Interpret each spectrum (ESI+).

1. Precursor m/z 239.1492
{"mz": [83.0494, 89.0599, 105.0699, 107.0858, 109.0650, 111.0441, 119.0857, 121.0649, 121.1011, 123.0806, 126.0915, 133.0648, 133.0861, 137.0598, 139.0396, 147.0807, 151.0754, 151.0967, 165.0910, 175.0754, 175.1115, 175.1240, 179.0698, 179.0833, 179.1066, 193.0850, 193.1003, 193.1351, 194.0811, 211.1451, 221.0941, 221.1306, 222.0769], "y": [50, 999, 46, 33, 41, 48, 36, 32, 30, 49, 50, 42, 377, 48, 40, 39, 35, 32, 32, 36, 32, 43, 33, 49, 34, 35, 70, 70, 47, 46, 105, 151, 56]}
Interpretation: Fragments with one fitting formula: 133.0861 C6H13O3+, 126.0915 C7H12NO+, 89.0599 C4H9O2+. Tentative formulas, best first: C10H23O6+ (score 0.32, explains 50%). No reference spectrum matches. Elutes at 1.8 min.

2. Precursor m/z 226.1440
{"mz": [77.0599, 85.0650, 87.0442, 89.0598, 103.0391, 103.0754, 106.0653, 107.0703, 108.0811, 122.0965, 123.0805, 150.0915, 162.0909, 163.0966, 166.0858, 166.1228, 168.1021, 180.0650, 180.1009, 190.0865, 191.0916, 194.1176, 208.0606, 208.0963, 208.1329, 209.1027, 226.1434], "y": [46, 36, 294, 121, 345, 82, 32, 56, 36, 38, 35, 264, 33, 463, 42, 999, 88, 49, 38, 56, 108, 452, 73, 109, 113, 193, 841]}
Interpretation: Likely formula C12H19NO3 ([M+H]+, ion C12H20NO3+). Elutes at 1.9 min.
Fragment ions: 77.0599 = C3H9O2+ | 87.0442 = C4H7O2+ | 103.0391 = C4H7O3+ | 103.0754 = C5H11O2+ | 107.0703 = C4H11O3+ | 150.0915 = C9H12NO+ | 166.0858 = C9H12NO2+ | 166.1228 = C10H16NO+ | 168.1021 = C9H14NO2+ | 194.1176 = C11H16NO2+ | 208.1329 = C12H18NO2+ | 226.1434 = C12H20NO3+ (precursor)

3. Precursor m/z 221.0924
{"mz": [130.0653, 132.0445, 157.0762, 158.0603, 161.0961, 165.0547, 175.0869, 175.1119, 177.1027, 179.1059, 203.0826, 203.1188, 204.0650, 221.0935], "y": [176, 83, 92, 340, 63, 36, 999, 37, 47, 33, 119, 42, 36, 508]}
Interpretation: Tentatively Oxindolylalanine, NC(CC1C(=O)Nc2ccccc21)C(=O)O (C11H12N2O3, [M+H]+). Elutes at 1.8 min.
Fragment ions: 130.0653 = C9H8N+ | 132.0445 = C8H6NO+ | 157.0762 = C10H9N2+ | 158.0603 = C10H8NO+ | 175.0869 = C10H11N2O+ | 177.1027 = C10H13N2O+ | 203.0826 = C11H11N2O2+ | 221.0935 = C11H13N2O3+ (precursor)
Chance of each structure for C11H12N2O3 [M+H]+: Oxindolylalanine, NC(CC1C(=O)Nc2ccccc21)C(=O)O 0.62 | O=C(O)C1CC2c3ccccc3NOC2N1 0.04 | 2-(3-amino-2-oxo-3,4-dihydro-1H-quinolin-4-yl)acetic acid, NC1C(=O)Nc2ccccc2C1CC(=O)O 0.04 | O=C(O)C1CC2(O)c3ccccc3NC2N1 0.03 | not listed 0.27

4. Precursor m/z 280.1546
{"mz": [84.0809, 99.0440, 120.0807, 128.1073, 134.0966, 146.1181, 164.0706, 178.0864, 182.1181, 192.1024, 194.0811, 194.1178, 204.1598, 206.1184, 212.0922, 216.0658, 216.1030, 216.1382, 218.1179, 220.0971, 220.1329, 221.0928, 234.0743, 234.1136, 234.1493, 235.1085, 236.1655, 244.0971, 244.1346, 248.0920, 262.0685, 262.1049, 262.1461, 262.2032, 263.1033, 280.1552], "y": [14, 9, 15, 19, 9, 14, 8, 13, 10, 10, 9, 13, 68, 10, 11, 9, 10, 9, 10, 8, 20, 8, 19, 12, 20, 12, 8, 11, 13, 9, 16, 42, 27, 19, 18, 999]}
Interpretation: Best ion formula, uncertain: C15H22NO4+. Elutes at 1.7 min.
Fragment ions: 84.0809 = C5H10N+ | 99.0440 = C5H7O2+ | 120.0807 = C8H10N+ | 128.1073 = C7H14NO+ | 134.0966 = C9H12N+ | 146.1181 = C7H16NO2+ | 164.0706 = C9H10NO2+ | 178.0864 = C10H12NO2+ | 182.1181 = C10H16NO2+ | 192.1024 = C11H14NO2+ | 194.0811 = C10H12NO3+ | 194.1178 = C11H16NO2+ | 206.1184 = C12H16NO2+ | 212.0922 = C10H14NO4+ | 216.1030 = C13H14NO2+ | 216.1382 = C14H18NO+ | 218.1179 = C13H16NO2+ | 220.0971 = C12H14NO3+ | 220.1329 = C13H18NO2+ | 234.1136 = C13H16NO3+ | 234.1493 = C14H20NO2+ | 236.1655 = C14H22NO2+ | 280.1552 = C15H22NO4+ (precursor)

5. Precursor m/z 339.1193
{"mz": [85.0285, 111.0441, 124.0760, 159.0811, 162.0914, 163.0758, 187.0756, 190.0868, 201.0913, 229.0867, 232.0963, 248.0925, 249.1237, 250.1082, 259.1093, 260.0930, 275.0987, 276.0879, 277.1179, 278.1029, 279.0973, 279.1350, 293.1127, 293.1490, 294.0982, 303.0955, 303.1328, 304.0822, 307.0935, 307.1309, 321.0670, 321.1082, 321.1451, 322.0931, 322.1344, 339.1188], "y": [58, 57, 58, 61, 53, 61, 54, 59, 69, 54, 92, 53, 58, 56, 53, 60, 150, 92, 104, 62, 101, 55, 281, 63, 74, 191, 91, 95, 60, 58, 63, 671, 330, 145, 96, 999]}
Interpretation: Likely formula C15H18N2O7 ([M+H]+, ion C15H19N2O7+). Elutes at 1.8 min.
Fragment ions: 85.0285 = C4H5O2+ | 111.0441 = C6H7O2+ | 124.0760 = C7H10NO+ | 159.0811 = C11H11O+ | 162.0914 = C10H12NO+ | 163.0758 = C10H11O2+ | 187.0756 = C12H11O2+ | 190.0868 = C11H12NO2+ | 201.0913 = C13H13O2+ | 229.0867 = C14H13O3+ | 232.0963 = C13H14NO3+ | 248.0925 = C13H14NO4+ | 249.1237 = C13H17N2O3+ | 250.1082 = C13H16NO4+ | 276.0879 = C14H14NO5+ | 277.1179 = C14H17N2O4+ | 278.1029 = C14H16NO5+ | 279.0973 = C13H15N2O5+ | 293.1127 = C14H17N2O5+ | 294.0982 = C14H16NO6+ | 304.0822 = C15H14NO6+ | 307.0935 = C14H15N2O6+ | 321.1082 = C15H17N2O6+ | 322.0931 = C15H16NO7+ | 339.1188 = C15H19N2O7+ (precursor)

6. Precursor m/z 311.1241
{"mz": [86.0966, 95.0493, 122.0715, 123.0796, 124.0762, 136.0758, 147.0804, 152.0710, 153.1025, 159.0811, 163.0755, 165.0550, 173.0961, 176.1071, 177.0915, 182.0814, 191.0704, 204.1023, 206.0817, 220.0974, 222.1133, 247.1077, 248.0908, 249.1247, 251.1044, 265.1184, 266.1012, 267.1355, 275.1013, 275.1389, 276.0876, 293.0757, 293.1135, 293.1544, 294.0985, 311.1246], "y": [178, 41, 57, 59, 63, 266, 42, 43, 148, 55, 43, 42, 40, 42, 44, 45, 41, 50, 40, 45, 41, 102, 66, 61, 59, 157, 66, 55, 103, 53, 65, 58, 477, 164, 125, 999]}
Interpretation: Likely formula C14H18N2O6 ([M+H]+, ion C14H19N2O6+). Elutes at 1.8 min.
Fragment ions: 86.0966 = C5H12N+ | 95.0493 = C6H7O+ | 123.0796 = C8H11O+ | 124.0762 = C7H10NO+ | 136.0758 = C8H10NO+ | 147.0804 = C10H11O+ | 152.0710 = C8H10NO2+ | 153.1025 = C8H13N2O+ | 159.0811 = C11H11O+ | 163.0755 = C10H11O2+ | 165.0550 = C9H9O3+ | 173.0961 = C12H13O+ | 176.1071 = C11H14NO+ | 177.0915 = C11H13O2+ | 182.0814 = C9H12NO3+ | 191.0704 = C11H11O3+ | 204.1023 = C12H14NO2+ | 206.0817 = C11H12NO3+ | 220.0974 = C12H14NO3+ | 222.1133 = C12H16NO3+ | 247.1077 = C13H15N2O3+ | 265.1184 = C13H17N2O4+ | 276.0876 = C14H14NO5+ | 293.1135 = C14H17N2O5+ | 311.1246 = C14H19N2O6+ (precursor)

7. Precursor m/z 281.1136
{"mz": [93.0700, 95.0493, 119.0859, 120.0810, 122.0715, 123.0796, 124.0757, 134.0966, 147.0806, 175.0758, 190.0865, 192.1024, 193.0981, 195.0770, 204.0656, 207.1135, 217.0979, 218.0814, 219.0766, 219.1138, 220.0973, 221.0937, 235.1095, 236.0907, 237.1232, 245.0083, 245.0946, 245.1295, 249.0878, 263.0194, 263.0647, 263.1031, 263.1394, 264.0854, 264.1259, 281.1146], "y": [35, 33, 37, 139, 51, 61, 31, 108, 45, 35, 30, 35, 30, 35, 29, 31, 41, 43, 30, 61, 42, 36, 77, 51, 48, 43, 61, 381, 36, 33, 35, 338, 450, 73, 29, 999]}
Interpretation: The ion is C13H17N2O5+. A better scan would help confirm this. Elutes at 1.5 min.

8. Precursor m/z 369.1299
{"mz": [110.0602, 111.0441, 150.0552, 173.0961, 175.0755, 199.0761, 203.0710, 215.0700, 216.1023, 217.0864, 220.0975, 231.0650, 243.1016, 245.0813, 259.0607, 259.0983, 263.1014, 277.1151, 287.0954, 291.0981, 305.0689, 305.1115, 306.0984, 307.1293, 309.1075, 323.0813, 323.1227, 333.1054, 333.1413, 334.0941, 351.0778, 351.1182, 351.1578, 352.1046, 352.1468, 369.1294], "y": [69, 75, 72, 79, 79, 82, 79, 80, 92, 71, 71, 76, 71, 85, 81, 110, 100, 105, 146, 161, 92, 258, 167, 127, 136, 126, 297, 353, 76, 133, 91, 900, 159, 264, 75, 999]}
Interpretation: Best ion formula, uncertain: C16H21N2O8+. A better scan would help confirm this. Elutes at 1.5 min.

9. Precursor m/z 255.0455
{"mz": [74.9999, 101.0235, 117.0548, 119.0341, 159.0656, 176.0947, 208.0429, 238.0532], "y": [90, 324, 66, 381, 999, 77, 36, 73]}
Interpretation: Fragments with one fitting formula: 101.0235 C4H5O3+. Formula: undetermined. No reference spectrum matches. Elutes at 1.7 min.

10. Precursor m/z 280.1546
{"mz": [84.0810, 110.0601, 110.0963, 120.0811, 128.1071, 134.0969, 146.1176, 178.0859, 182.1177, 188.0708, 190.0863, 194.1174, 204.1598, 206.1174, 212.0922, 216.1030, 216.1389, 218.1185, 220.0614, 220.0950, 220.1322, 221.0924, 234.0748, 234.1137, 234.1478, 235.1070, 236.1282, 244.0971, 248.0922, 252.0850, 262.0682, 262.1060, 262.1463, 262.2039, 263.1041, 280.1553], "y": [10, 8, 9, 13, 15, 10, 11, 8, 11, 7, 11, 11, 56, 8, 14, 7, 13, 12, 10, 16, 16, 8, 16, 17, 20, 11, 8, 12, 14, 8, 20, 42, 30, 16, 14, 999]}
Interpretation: Best ion formula, uncertain: C15H22NO4+. Elutes at 1.6 min.

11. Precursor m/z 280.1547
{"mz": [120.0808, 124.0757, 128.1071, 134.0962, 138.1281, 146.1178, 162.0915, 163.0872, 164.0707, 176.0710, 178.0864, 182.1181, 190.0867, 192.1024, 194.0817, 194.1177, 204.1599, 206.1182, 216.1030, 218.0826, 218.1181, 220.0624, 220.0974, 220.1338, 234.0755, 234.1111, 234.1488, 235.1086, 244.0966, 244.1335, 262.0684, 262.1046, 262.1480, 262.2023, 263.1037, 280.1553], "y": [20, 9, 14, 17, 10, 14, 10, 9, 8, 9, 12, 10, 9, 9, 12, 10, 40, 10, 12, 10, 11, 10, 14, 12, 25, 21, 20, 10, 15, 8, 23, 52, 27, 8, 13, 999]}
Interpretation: Best ion formula, uncertain: C15H22NO4+. Elutes at 1.8 min.
Fragment ions: 120.0808 = C8H10N+ | 124.0757 = C7H10NO+ | 128.1071 = C7H14NO+ | 134.0962 = C9H12N+ | 138.1281 = C9H16N+ | 146.1178 = C7H16NO2+ | 162.0915 = C10H12NO+ | 164.0707 = C9H10NO2+ | 176.0710 = C10H10NO2+ | 178.0864 = C10H12NO2+ | 182.1181 = C10H16NO2+ | 190.0867 = C11H12NO2+ | 192.1024 = C11H14NO2+ | 194.0817 = C10H12NO3+ | 194.1177 = C11H16NO2+ | 206.1182 = C12H16NO2+ | 216.1030 = C13H14NO2+ | 218.1181 = C13H16NO2+ | 220.0974 = C12H14NO3+ | 220.1338 = C13H18NO2+ | 234.1488 = C14H20NO2+ | 244.1335 = C15H18NO2+ | 280.1553 = C15H22NO4+ (precursor)

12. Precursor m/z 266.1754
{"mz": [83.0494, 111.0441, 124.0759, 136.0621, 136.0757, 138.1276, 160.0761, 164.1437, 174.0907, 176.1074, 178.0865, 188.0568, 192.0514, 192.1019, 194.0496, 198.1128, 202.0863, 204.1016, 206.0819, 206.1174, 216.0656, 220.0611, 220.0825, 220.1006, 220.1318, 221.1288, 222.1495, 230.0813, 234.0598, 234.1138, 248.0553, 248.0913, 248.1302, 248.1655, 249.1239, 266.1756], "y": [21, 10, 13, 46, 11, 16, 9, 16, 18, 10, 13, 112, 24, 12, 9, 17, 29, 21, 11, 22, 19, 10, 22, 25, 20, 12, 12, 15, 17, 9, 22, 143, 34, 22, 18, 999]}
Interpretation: Best ion formula, uncertain: C15H24NO3+. Elutes at 1.8 min.

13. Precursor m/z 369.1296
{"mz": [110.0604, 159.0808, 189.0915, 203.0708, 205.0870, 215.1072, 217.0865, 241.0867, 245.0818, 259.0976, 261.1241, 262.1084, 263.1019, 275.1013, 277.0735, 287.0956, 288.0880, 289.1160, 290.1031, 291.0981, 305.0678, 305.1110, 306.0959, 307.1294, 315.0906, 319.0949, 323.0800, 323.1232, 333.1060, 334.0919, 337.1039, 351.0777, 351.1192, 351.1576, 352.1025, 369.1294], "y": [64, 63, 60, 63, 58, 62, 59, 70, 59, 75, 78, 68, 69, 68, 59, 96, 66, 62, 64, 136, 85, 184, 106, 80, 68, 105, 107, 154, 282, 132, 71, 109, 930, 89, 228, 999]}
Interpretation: The ion is C16H21N2O8+. A better scan would help confirm this. Elutes at 1.7 min.
Fragment ions: 110.0604 = C6H8NO+ | 159.0808 = C11H11O+ | 189.0915 = C12H13O2+ | 203.0708 = C12H11O3+ | 205.0870 = C12H13O3+ | 215.1072 = C14H15O2+ | 217.0865 = C13H13O3+ | 241.0867 = C15H13O3+ | 245.0818 = C14H13O4+ | 259.0976 = C15H15O4+ | 261.1241 = C14H17N2O3+ | 262.1084 = C14H16NO4+ | 263.1019 = C13H15N2O4+ | 290.1031 = C15H16NO5+ | 291.0981 = C14H15N2O5+ | 305.1110 = C12H19NO8+• | 307.1294 = C15H19N2O5+ | 323.1232 = C15H19N2O6+ | 334.0919 = C16H16NO7+ | 337.1039 = C15H17N2O7+ | 351.1192 = C16H19N2O7+ | 352.1025 = C16H18NO8+ | 369.1294 = C16H21N2O8+ (precursor)

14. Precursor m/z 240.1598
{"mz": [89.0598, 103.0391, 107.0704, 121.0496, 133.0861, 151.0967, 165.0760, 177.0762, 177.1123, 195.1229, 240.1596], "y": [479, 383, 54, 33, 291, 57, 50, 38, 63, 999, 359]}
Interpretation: The ion is C13H22NO3+. A better scan would help confirm this. Elutes at 1.7 min.
Fragment ions: 103.0391 = C4H7O3+ | 107.0704 = C4H11O3+ | 240.1596 = C13H22NO3+ (precursor)

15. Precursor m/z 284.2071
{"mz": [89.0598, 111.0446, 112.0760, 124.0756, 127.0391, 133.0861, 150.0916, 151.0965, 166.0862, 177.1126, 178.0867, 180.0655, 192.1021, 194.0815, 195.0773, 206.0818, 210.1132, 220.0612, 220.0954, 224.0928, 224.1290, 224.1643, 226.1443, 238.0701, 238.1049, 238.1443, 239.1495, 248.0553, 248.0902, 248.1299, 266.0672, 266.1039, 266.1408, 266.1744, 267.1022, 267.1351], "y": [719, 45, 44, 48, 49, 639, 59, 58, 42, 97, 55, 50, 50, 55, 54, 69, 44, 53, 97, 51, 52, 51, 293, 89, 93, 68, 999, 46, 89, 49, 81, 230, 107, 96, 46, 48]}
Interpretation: Likely formula C12H26O6 ([M+NH4]+, ion C12H30NO6+). Class: Organooxygen compounds. Elutes at 1.8 min.
Fragment ions: 89.0598 = C4H9O2+ | 111.0446 = C6H7O2+ | 127.0391 = C6H7O3+ | 133.0861 = C6H13O3+ | 150.0916 = C9H12NO+ | 151.0965 = C6H15O4+ | 239.1495 = C10H23O6+
Chance of each structure for C12H26O6 [M+NH4]+: 3,6,9,12,15-Pentaoxaheptadecan-1-ol, CCOCCOCCOCCOCCOCCO 0.41 | not listed 0.59

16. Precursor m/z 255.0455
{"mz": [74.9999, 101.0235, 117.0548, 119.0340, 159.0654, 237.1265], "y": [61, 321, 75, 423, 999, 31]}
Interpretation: Fragments with one fitting formula: 101.0235 C4H5O3+. Formula: undetermined. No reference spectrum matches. Elutes at 1.5 min.

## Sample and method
Source given for the study: environmental samples
Instrument: Q Exactive
Sample: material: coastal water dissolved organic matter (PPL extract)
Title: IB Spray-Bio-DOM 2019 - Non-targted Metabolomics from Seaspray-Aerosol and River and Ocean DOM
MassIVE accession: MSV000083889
